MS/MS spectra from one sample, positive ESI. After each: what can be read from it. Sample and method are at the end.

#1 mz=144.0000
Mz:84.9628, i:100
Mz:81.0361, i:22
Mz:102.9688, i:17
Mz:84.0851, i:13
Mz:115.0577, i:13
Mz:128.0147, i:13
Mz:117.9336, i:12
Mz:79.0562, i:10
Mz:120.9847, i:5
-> Likely inorganic or metal-containing ion. Retention time: 85 s.

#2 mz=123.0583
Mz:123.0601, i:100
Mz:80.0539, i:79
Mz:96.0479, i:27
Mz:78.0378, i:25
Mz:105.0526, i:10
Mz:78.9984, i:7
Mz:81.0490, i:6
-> Mass differences fit HCN to 96.0479, CH3NO to 78.0378. Retention time: 88 s.

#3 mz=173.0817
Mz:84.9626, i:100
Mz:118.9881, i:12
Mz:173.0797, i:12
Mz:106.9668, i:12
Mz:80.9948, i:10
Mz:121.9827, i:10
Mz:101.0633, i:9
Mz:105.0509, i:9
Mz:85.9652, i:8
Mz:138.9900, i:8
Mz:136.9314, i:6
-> Ion formula probably C8H13O4+. This scan alone may not settle the call. Some main peaks are unassigned, so the spectrum may be mixed. Retention time: 93 s.

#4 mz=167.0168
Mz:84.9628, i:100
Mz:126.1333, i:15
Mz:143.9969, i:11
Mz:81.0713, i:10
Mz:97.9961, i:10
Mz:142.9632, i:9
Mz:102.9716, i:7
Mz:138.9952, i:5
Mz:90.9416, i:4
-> Likely inorganic or metal-containing ion. This scan alone may not settle the call. Retention time: 108 s.

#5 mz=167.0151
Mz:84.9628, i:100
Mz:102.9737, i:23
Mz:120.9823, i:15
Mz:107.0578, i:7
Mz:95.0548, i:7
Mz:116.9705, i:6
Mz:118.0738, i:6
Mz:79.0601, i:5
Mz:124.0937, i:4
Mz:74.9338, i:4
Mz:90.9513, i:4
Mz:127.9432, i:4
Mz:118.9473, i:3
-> Likely inorganic or metal-containing ion. Retention time: 110 s.

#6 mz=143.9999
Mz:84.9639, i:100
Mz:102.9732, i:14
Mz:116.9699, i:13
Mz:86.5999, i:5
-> Likely inorganic or metal-containing ion. Retention time: 117 s.

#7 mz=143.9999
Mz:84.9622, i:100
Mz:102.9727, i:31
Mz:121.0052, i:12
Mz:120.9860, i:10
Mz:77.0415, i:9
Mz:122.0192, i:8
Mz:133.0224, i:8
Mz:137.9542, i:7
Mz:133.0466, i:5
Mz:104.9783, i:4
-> Likely inorganic or metal-containing ion. Retention time: 118 s.

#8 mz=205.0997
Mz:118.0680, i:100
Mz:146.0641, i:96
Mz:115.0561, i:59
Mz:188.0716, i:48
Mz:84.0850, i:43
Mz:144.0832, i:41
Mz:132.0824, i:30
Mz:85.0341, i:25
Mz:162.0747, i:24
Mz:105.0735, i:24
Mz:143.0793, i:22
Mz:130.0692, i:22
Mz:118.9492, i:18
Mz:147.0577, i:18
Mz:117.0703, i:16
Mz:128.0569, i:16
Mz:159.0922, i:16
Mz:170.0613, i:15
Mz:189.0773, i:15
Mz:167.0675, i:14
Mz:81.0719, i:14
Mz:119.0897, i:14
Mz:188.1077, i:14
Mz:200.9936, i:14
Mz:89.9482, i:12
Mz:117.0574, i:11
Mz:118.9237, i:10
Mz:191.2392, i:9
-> Mass differences fit NH3 to 188.0716, H2O + NH3 to 170.0613. Fragments with one fitting formula: 117.0703 C9H9+. Retention time: 131 s.

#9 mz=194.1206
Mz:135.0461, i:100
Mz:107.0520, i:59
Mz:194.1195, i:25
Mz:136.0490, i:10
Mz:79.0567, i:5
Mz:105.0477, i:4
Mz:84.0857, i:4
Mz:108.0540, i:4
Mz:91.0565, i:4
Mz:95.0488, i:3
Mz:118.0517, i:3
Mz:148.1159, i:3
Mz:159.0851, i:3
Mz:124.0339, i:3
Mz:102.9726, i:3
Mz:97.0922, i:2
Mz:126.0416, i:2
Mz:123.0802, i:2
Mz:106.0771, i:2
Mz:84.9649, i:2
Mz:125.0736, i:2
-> Mass differences fit C3H9N to 135.0461. Formula candidates: C8H20NO2S+ 0.56. Top candidate: [M+H]+ of C8H19NO2S. Under C8H20NO2S+: fragment formulas: 135.0461 C5H11O2S+, 107.0520 C4H11OS+. Retention time: 132 s.

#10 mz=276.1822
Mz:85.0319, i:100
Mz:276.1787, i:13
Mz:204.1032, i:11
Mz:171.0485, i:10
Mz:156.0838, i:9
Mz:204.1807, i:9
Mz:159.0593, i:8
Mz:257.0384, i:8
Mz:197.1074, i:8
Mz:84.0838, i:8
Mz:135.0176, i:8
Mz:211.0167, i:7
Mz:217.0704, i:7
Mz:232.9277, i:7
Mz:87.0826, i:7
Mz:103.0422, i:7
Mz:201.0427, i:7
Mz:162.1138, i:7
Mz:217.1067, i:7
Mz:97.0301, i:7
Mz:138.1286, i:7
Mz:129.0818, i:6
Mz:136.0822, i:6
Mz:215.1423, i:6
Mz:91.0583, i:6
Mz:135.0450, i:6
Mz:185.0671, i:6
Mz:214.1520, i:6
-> Ion formula C13H26NO5+; adduct and structure open. This scan alone may not settle the call. Some main peaks are unassigned, so the spectrum may be mixed. Retention time: 136 s.

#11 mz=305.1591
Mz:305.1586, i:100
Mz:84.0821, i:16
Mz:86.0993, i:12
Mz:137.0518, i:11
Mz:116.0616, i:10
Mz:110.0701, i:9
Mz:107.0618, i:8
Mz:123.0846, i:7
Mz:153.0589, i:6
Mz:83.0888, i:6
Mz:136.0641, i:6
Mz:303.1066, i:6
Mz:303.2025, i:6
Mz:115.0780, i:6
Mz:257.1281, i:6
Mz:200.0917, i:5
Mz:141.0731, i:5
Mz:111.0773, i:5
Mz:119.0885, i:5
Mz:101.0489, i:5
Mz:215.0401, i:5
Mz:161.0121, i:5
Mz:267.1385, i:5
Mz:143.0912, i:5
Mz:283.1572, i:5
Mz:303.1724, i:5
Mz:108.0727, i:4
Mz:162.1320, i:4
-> No annotation. Retention time: 137 s.

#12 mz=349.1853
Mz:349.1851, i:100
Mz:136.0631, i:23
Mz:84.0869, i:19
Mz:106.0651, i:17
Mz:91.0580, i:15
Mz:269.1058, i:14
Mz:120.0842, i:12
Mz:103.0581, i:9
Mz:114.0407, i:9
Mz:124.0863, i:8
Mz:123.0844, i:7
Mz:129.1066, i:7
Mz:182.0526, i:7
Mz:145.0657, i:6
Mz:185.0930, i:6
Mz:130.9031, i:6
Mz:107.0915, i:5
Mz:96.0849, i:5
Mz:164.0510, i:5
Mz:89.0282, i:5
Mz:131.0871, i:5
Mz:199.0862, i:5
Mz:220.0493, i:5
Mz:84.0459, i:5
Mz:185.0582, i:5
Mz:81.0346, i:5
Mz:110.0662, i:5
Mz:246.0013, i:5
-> Fragments with one fitting formula: 106.0651 C7H8N+, 81.0346 C5H5O+. Retention time: 138 s.

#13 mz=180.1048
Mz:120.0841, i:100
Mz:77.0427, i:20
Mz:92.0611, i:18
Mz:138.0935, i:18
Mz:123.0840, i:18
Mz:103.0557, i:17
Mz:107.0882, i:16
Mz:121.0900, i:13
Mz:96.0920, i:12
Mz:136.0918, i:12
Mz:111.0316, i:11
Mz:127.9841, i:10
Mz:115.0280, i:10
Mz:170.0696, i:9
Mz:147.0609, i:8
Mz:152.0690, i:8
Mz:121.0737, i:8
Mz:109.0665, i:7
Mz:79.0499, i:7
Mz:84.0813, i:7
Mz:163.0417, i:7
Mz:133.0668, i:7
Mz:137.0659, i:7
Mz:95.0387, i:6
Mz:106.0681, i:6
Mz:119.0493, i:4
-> Mass differences fit C2H2O to 138.0935, C2H4O2 to 120.0841. Retention time: 138 s.

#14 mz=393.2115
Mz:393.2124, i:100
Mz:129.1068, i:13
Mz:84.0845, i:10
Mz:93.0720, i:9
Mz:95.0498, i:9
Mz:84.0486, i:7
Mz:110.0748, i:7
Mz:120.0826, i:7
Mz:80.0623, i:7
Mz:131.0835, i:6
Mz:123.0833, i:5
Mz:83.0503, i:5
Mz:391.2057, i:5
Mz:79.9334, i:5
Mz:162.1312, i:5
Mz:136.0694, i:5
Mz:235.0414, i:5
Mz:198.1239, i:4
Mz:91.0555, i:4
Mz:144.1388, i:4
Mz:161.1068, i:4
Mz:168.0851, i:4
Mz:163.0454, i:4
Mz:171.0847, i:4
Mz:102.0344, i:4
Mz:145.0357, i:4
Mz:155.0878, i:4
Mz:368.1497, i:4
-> Fragments with one fitting formula: 161.1068 C10H13N2+, 144.1388 C8H18NO+, 102.0344 C7H4N+, 95.0498 C6H7O+, 83.0503 C5H7O+. Retention time: 139 s.

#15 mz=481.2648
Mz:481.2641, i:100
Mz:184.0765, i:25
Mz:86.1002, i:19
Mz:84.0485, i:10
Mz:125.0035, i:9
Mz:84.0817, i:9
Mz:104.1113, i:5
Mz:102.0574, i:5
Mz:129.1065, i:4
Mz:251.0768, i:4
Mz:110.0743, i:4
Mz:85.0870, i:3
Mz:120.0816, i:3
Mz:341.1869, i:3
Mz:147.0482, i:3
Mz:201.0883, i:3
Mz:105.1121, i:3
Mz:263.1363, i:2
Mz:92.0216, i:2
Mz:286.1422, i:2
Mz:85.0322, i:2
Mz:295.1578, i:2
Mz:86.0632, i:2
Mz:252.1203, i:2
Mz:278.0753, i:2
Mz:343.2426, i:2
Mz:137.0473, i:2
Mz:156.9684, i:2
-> Fragments with one fitting formula: 120.0816 C8H10N+, 105.1121 C3H13N4+, 84.0817 C5H10N+. Commonly read as 84.0817 (lysine or pipecolate immonium), though other structures fit. Retention time: 139 s.

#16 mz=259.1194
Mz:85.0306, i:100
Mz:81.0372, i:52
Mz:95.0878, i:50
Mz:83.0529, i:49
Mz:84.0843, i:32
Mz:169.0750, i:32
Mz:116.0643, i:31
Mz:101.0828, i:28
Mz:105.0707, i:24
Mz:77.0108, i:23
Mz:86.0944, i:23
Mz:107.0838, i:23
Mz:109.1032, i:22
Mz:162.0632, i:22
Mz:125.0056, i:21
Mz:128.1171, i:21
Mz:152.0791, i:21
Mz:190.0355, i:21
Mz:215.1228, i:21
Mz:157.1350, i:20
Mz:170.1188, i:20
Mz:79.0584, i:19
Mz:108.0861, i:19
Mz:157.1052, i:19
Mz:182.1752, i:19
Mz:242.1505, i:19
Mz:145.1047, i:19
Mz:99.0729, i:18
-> Fragments with one fitting formula: 128.1171 C6H14N3+, 105.0707 C8H9+. Retention time: 139 s.

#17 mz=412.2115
Mz:184.0769, i:100
Mz:125.0028, i:62
Mz:86.0997, i:58
Mz:104.1093, i:33
Mz:412.2089, i:22, ann:C17H35NO8P+ precursor
Mz:98.9873, i:15
Mz:109.1030, i:8
Mz:119.0876, i:6
Mz:185.0800, i:6
Mz:103.0545, i:6, ann:C8H7+
Mz:87.1041, i:5
Mz:105.0730, i:5
Mz:120.0852, i:5
Mz:410.1498, i:5
Mz:91.0571, i:5
Mz:81.0744, i:5
Mz:109.0664, i:5
Mz:129.0724, i:5
Mz:83.0549, i:5
Mz:134.0674, i:5
Mz:94.0785, i:4
Mz:129.1053, i:4
Mz:143.1339, i:4
Mz:228.0975, i:4
Mz:153.0743, i:4
Mz:188.1138, i:4
Mz:226.1299, i:4
Mz:88.0479, i:3
-> Ion formula probably C17H35NO8P+. This scan alone may not settle the call. Retention time: 140 s.

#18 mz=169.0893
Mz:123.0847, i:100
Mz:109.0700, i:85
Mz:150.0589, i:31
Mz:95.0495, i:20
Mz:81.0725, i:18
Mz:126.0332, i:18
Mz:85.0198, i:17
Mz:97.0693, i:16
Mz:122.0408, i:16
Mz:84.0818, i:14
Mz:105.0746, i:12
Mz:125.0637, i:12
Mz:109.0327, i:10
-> Mass differences fit CH2O2 to 123.0847. Retention time: 141 s.

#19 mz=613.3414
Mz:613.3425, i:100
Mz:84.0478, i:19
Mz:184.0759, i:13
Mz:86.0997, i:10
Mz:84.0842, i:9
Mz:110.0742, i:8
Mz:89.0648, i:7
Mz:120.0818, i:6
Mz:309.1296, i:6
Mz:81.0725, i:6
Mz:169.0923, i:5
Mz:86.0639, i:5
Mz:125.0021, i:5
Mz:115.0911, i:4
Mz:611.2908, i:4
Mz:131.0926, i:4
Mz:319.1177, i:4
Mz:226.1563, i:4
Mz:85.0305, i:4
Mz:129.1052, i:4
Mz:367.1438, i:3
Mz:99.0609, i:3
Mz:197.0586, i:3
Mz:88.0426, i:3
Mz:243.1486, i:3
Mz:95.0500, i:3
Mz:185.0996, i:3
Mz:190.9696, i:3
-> Fragments with one fitting formula: 120.0818 C8H10N+, 95.0500 C6H7O+. Commonly read as 120.0818 (phenylalanine immonium), though other structures fit. Retention time: 141 s.

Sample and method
Species: Mus musculus
Acquired on: maXis
Study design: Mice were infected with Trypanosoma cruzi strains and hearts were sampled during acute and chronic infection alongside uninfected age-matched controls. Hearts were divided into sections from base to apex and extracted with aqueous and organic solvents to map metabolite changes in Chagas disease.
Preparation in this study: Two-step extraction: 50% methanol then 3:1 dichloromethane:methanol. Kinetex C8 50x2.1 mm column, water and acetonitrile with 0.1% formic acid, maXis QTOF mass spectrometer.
Material: heart tissue
Health: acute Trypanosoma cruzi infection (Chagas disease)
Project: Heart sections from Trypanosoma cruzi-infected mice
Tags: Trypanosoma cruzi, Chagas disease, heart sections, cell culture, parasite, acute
